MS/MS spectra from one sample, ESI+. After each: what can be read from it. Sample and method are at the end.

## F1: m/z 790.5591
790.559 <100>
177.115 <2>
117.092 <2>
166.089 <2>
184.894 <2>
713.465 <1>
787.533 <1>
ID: Ion formula probably C42H81NO10P+. A better scan would help confirm this. Retention time: 545 s.
Fragment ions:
117.092 = C6H13O2+
790.559 = precursor

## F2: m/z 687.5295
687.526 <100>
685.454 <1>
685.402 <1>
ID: Ion formula probably C44H72NaO4+. Another ion of the same compound would help confirm this. Retention time: 628 s.

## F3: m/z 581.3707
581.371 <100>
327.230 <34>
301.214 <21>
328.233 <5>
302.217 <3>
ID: Ion formula probably C30H54NaO9+. Another ion of the same compound would help confirm this. Retention time: 684 s.
Fragment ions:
327.230 = C20H32NaO2+
581.371 = precursor

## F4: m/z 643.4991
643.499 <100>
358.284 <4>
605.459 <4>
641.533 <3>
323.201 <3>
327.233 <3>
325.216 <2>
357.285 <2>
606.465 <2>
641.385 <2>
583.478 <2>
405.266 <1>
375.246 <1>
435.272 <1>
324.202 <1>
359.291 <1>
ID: Ion formula probably C38H68NaO6+. A better scan would help confirm this. Retention time: 633 s.
Fragment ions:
583.478 = C38H63O4+ (H5NaO2 lost)
643.499 = precursor

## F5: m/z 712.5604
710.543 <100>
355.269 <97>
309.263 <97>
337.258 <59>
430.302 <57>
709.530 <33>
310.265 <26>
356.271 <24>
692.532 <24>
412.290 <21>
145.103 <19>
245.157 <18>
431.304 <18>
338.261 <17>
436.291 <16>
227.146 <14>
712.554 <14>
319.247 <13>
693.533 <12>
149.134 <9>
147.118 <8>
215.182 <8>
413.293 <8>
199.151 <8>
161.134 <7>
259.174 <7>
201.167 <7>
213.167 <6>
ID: Ion formula probably C44H74NO6+. A better scan would help confirm this. Retention time: 601 s.

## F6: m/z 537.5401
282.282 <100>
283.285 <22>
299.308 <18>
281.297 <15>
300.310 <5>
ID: Tentatively N-[2-(hexadecanoylamino)ethyl]hexadecanamide, CCCCCCCCCCCCCCCC(=O)NCCNC(=O)CCCCCCCCCCCCCCC or a related isomer (C34H68N2O2, [M+H]+). Class: Fatty Acyls. Retention time: 681 s.
Possible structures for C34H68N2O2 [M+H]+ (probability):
N-[2-(hexadecanoylamino)ethyl]hexadecanamide, CCCCCCCCCCCCCCCC(=O)NCCNC(=O)CCCCCCCCCCCCCCC, p=0.68
other, p=0.32
Fragment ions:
281.297 = C18H37N2+
282.282 = C18H36NO+
299.308 = C18H39N2O+

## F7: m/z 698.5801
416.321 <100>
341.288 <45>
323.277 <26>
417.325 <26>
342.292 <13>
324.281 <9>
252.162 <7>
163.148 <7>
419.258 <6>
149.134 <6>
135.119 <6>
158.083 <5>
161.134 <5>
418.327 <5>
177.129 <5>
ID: Tentatively CCCCCCCCC=CCCCCCCCC(=O)OC1CCC2(C)C(CCC3C2CCC2(C)C(C(C)CCC(=O)NCC(=O)O)CCC32)C1 or a related isomer (C44H75NO5, [M+H]+). Class: Steroids and steroid derivatives. Retention time: 659 s.
Possible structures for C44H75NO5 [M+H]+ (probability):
CCCCCCCCC=CCCCCCCCC(=O)OC1CCC2(C)C(CCC3C2CCC2(C)C(C(C)CCC(=O)NCC(=O)O)CCC32)C1, p=0.64
other, p=0.36
Fragment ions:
135.119 = C10H15+
149.134 = C11H17+
158.083 = C7H12NO3+
161.134 = C12H17+
163.148 = C12H19+
177.129 = C12H17O+
252.162 = C14H22NO3+
323.277 = C24H35+
341.288 = C24H37O+
416.321 = C26H42NO3+

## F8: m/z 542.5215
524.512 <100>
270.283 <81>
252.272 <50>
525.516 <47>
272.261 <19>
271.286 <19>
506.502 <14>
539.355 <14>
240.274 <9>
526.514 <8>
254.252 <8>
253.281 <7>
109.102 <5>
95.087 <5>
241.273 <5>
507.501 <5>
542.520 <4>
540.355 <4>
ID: Ion formula probably C33H68NO4+. A better scan would help confirm this. Retention time: 606 s.

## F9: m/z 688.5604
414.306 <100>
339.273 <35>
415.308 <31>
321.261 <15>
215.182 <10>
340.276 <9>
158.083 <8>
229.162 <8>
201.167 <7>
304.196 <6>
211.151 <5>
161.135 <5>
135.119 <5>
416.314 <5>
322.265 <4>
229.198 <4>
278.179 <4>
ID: Ion formula probably C42H74NO6+. Much of the strong signal is not assigned to this ion. Retention time: 612 s.

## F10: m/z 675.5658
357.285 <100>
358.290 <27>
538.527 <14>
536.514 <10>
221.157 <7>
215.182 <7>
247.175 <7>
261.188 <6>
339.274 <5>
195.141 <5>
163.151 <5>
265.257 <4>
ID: C42H75O6+; most likely C42H74O6 as [M+H]+. No structure assigned. Much of the strong signal is not assigned to this ion. Retention time: 566 s.

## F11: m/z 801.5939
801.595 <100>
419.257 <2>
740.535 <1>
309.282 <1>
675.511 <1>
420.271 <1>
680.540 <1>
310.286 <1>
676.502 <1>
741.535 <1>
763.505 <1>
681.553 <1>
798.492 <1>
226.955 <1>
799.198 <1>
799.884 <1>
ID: Ion formula probably C46H82NaO9+. Another ion of the same compound would help confirm this. Retention time: 624 s.
Fragment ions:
309.282 = C20H37O2+
675.511 = C39H72NaO7+
681.553 = C44H73O5+
801.595 = precursor

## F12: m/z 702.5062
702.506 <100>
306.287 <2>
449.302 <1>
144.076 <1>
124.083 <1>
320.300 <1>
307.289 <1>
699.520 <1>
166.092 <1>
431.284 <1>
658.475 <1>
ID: Ion formula probably C38H73NO8P+. A better scan would help confirm this. Retention time: 548 s.

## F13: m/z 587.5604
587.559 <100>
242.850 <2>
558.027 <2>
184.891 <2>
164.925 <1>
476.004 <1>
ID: Reads as inorganic or metal-containing ion. A better scan would help confirm this. Retention time: 565 s.

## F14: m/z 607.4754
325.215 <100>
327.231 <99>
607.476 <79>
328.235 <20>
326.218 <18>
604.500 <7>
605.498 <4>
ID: C38H64NaO4+; most likely C38H64O4 as [M+Na]+. No structure assigned. A better scan would help confirm this. Retention time: 652 s.
Possible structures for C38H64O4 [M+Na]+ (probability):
CCCCCC=CCC=CCC=CCC=CCCCC(=O)OC(CC=CCCCCCCCC(=O)O)CCCCCC, p=0.19
CCC=CCC=CCC=CCC=CCC=CCCCC(=O)OC(CCCCCCCCC)CCCCCCCC(=O)O, p=0.06
CCC=CCC=CCC=CCC=CCC=CCCCC(=O)OC(CCCCCCCC)CCCCCCCCC(=O)O, p=0.04
CCC=CCC=CCC=CCC=CCC=CCCCC(=O)OC(CCCCCCC)CCCCCCCCCC(=O)O, p=0.04
other, p=0.67

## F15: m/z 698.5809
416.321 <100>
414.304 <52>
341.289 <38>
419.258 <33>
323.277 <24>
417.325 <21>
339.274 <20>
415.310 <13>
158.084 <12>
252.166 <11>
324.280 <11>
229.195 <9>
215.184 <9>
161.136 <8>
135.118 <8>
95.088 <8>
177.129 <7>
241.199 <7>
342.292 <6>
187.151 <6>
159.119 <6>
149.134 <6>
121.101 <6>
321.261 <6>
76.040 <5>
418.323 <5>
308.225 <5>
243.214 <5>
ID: Tentatively CCCCCCCCC=CCCCCCCCC(=O)OC1CCC2(C)C(CCC3C2CCC2(C)C(C(C)CCC(=O)NCC(=O)O)CCC32)C1 or a related isomer (C44H75NO5, [M+H]+). Class: Steroids and steroid derivatives. A better scan would help confirm this. Retention time: 634 s.
Possible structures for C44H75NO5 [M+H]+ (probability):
CCCCCCCCC=CCCCCCCCC(=O)OC1CCC2(C)C(CCC3C2CCC2(C)C(C(C)CCC(=O)NCC(=O)O)CCC32)C1, p=0.36
CCCCCCCCC=CCCCCCCCC(=O)OC1CC2C(CCC3CCCCC32C)C2CCC(C(C)CCC(=O)NCC(=O)O)C12C (in silico), p=0.04
other, p=0.60
Fragment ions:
76.040 = C2H6NO2+
121.101 = C9H13+
135.118 = C10H15+
149.134 = C11H17+
159.119 = C12H15+
177.129 = C12H17O+
229.195 = C17H25+
243.214 = C18H27+
308.225 = C18H30NO3+
323.277 = C24H35+
414.304 = C26H40NO3+
416.321 = C26H42NO3+

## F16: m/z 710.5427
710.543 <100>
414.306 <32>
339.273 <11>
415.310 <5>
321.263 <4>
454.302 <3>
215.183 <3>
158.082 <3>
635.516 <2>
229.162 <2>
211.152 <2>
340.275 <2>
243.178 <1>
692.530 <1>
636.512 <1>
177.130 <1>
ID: Ion formula probably C44H72NO6+. A better scan would help confirm this. Retention time: 614 s.

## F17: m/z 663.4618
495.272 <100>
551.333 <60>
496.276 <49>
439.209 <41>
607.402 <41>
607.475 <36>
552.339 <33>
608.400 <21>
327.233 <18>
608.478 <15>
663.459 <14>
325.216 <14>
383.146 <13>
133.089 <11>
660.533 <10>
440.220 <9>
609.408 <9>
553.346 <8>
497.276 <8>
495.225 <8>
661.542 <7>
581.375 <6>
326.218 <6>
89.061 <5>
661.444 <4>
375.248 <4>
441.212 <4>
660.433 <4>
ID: [M+H]+ of C42H63O4P, probably Tris(2,4-di-tert-butylphenyl)phosphate, CC(C)(C)c1ccc(OP(=O)(Oc2ccc(C(C)(C)C)cc2C(C)(C)C)Oc2ccc(C(C)(C)C)cc2C(C)(C)C)c(C(C)(C)C)c1. Class: Organic phosphoric acids and derivatives. A better scan would help confirm this. Retention time: 655 s.
Possible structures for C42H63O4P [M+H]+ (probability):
Tris(2,4-di-tert-butylphenyl)phosphate, CC(C)(C)c1ccc(OP(=O)(Oc2ccc(C(C)(C)C)cc2C(C)(C)C)Oc2ccc(C(C)(C)C)cc2C(C)(C)C)c(C(C)(C)C)c1, p=0.74
tris(3,5-ditert-butylphenyl) phosphate, CC(C)(C)c1cc(OP(=O)(Oc2cc(C(C)(C)C)cc(C(C)(C)C)c2)Oc2cc(C(C)(C)C)cc(C(C)(C)C)c2)cc(C(C)(C)C)c1, p=0.03
other, p=0.23
Fragment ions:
439.209 = C26H32O4P+
495.272 = C30H40O4P+
551.333 = C34H48O4P+
553.346 = C34H50O4P+
581.375 = C36H54O4P+ (C6H10 lost)
609.408 = C38H58O4P+ (C4H6 lost)
663.459 = precursor

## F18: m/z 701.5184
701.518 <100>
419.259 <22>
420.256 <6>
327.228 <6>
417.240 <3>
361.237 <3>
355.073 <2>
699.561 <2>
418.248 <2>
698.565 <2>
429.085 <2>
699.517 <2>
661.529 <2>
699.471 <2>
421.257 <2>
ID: Ion formula probably C44H70NaO5+. A better scan would help confirm this. Retention time: 651 s.
Fragment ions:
417.240 = C26H34NaO3+
701.518 = precursor

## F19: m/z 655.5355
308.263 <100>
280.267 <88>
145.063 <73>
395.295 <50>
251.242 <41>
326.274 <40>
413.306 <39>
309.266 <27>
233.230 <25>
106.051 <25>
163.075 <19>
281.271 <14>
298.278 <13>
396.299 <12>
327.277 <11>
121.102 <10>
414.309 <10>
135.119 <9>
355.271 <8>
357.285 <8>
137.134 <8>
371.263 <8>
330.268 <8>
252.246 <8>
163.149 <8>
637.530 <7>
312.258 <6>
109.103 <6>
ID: Ion formula probably C42H71O5+. A better scan would help confirm this. Much of the strong signal is not assigned to this ion. Retention time: 599 s.

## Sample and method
Organism: Homo sapiens
Mass spectrometer: maXis
Preparation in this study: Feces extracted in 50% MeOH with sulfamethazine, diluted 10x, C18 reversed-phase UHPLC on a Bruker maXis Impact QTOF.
Run details: material: feces; treatment: with buffer; extract: 50% methanol; clinical group: HIV infection with opioid and methamphetamine addiction; method: C18 RP-UHPLC, Bruker maXis Impact
Title: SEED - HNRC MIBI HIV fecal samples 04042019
Keywords: CMI, SEED, HIV, fecal, Human
